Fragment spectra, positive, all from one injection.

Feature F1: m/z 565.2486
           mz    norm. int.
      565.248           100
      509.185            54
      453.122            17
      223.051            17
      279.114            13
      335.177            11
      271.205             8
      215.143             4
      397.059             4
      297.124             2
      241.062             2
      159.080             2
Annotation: Tentative composition C29H43O7P2+. Estimated probability 0.58. tR 4.7 min.
Peak assignments: 565.248 = C29H43O7P2+ (precursor); 509.185 = C25H35O7P2+ (loss of C4H8); 453.122 = C21H27O7P2+; 397.059 = C17H19O7P2+; 279.114 = C15H20O3P+; 271.205 = C19H27O+; 223.051 = C11H12O3P+; 215.143 = C15H19O+

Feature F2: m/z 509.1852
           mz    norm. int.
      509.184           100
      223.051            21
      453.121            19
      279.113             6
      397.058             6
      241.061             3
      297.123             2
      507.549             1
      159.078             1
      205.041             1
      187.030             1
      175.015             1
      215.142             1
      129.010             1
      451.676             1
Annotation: Likely metal adduct ion. Estimated probability 0.66. tR 4.7 min.

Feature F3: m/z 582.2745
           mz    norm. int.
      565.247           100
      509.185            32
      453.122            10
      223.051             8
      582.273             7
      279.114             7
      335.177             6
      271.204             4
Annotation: Tentative composition C29H46NO7P2+. Estimated probability 0.59. tR 4.7 min.
Peak assignments: 582.273 = C29H46NO7P2+ (precursor); 565.247 = C29H43O7P2+ (loss of NH3); 509.185 = C25H35O7P2+ (loss of C4H11N); 453.122 = C21H27O7P2+; 279.114 = C15H20O3P+; 271.204 = C19H27O+; 223.051 = C11H12O3P+

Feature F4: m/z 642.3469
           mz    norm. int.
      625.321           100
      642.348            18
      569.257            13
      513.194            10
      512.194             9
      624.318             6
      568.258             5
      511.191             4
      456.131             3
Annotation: Losses from the precursor: NH3 to 625.321. Formula: undetermined. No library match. tR 4.7 min.

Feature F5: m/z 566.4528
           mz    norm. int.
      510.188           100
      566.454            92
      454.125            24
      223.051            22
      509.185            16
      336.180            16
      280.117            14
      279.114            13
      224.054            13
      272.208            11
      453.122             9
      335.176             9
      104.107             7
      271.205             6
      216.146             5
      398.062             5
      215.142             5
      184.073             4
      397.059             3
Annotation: Tentative composition C30H65NO6P+. tR 4.8 min.

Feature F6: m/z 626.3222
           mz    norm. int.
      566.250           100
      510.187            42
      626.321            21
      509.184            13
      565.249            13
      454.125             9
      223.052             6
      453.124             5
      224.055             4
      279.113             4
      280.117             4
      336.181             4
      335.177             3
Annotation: Tentatively Limacine, COc1ccc2cc1Oc1ccc(cc1)CC1c3cc(c(OC)cc3CCN1C)Oc1c(O)c(OC)cc3c1C(C2)N(C)CC3 or a related isomer (C37H40N2O6, [M+NH4]+). Class: Organooxygen compounds. Estimated probability 0.58. tR 4.8 min.
Candidates for C37H40N2O6 [M+NH4]+, with the chance of each: Berbamine, COc1cc2c3cc1Oc1c(OC)c(OC)cc4c1C(Cc1ccc(O)c(c1)Oc1ccc(cc1)CC3N(C)CC2)N(C)CC4, p=0.30; Limacine, COc1ccc2cc1Oc1ccc(cc1)CC1c3cc(c(OC)cc3CCN1C)Oc1c(O)c(OC)cc3c1C(C2)N(C)CC3, p=0.14; Oxyacanthine, COc1cc2c3cc1Oc1c(OC)c(OC)cc4c1C(Cc1ccc(cc1)Oc1cc(ccc1O)CC3N(C)CC2)N(C)CC4, p=0.05; something else, p=0.51
Peak assignments: 626.321 = C37H44N3O6+ (precursor); 566.250 = C35H36NO6+ (loss of C2H8N2); 510.187 = C31H28NO6+; 509.184 = C31H27NO6+•; 454.125 = C27H20NO6+

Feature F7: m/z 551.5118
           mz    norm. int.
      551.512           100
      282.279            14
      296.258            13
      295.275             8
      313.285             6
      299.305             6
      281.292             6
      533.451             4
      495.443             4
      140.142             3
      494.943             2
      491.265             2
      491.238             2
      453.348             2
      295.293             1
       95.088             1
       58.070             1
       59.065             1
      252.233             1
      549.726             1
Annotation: Tentative composition C34H67N2O3+. Estimated probability 0.84. tR 4.9 min.
Peak assignments: 551.512 = C34H67N2O3+ (precursor); 313.285 = C18H37N2O2+; 299.305 = C18H39N2O+; 296.258 = C18H34NO2+; 295.275 = C18H35N2O+; 282.279 = C18H36NO+; 252.233 = C16H30NO+; 140.142 = C9H18N+

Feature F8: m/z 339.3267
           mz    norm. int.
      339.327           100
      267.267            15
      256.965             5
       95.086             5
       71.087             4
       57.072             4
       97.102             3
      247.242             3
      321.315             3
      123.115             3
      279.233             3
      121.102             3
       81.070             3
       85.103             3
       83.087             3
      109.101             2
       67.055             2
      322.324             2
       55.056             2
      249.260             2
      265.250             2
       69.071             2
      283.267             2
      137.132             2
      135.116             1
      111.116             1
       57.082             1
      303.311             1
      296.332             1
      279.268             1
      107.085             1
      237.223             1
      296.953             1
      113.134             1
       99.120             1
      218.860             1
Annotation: Composition C22H43O2+; not identified further. tR 4.9 min.

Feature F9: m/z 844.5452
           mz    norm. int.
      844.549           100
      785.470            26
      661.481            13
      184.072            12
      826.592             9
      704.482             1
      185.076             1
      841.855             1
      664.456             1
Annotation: Likely the lipid PC 38:6;O (C46H80NO9P, [M+Na]+). Estimated probability 0.83. tR 5.0 min.
Peak assignments: 844.549 = C46H80NNaO9P+ (precursor); 785.470 = C43H71NaO9P+ (loss of C3H9N)

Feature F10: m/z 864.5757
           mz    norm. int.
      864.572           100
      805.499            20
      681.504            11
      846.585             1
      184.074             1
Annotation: Tentative composition C46H84NNaO10P+. Class: Glycerophospholipids. Estimated probability 0.55. tR 5.0 min.
Peak assignments: 864.572 = C46H84NNaO10P+ (precursor); 805.499 = C43H75NaO10P+ (loss of C3H9N)

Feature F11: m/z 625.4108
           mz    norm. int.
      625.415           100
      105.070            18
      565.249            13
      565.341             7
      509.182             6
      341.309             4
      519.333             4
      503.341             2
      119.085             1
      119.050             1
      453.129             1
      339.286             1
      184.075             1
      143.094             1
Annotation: Small ions: 119.085 C9H11+, 105.070 C8H9+. Formula: undetermined. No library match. tR 5.0 min.

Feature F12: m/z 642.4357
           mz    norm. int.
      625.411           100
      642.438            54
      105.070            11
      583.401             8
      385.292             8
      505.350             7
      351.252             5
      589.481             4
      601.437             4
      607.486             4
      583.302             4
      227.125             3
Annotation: Tentative composition C38H60NO7+. Estimated probability 0.51. tR 5.0 min.
Candidates for C38H56O7 [M+NH4]+, with the chance of each: CCCCCCCCCCCCCCCC(=O)OCC(O)C1OC(c2ccc(C)cc2)OC2COC(c3ccc(C)cc3)OC21 (in silico), p=0.10; something else, p=0.90
Peak assignments: 642.438 = C38H60NO7+ (precursor); 625.411 = C38H57O7+ (loss of NH3); 583.401 = C36H55O6+ (loss of C2H5NO); 505.350 = C30H49O6+; 385.292 = C22H41O5+; 351.252 = C21H35O4+; 105.070 = C8H9+

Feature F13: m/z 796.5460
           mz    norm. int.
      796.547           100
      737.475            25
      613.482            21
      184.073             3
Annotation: Likely the lipid PC 34:2;O (C42H80NO9P, [M+Na]+). This scan alone may not settle the call. Estimated probability 0.88. tR 5.0 min.
Peak assignments: 796.547 = C42H80NNaO9P+ (precursor); 737.475 = C39H71NaO9P+ (loss of C3H9N)

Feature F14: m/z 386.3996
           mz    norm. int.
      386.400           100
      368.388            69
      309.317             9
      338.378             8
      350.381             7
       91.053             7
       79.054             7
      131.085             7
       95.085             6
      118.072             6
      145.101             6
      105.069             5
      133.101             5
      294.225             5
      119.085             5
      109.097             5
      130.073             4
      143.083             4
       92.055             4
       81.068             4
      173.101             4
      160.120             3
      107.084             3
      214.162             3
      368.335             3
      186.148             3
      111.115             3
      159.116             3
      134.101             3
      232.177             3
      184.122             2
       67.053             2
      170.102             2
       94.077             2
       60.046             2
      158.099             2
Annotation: Tentative composition C24H52NO2+. Estimated probability 0.88. tR 5.0 min.
Peak assignments: 386.400 = C24H52NO2+ (precursor); 368.388 = C24H50NO+ (loss of H2O); 338.378 = C23H48N+ (loss of CH4O2); 95.085 = C7H11+; 79.054 = C6H7+

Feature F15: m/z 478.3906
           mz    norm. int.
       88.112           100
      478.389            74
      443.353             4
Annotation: Tentative composition C29H52NO4+. This scan alone may not settle the call. Estimated probability 0.86. tR 5.0 min.
Peak assignments: 478.389 = C29H52NO4+ (precursor); 443.353 = C29H47O3+ (loss of H2O + NH3); 88.112 = C5H14N+

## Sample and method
Species: Homo sapiens
Strain: Huh7 Lok cell line
Material: cells
Dose: 200 uM
Treatment: oleic acid
Medium: delipidated serum DMEM
Method: QTOF positive mode
Time: 24 h
Genotype: GCKR wild type overexpression
Project: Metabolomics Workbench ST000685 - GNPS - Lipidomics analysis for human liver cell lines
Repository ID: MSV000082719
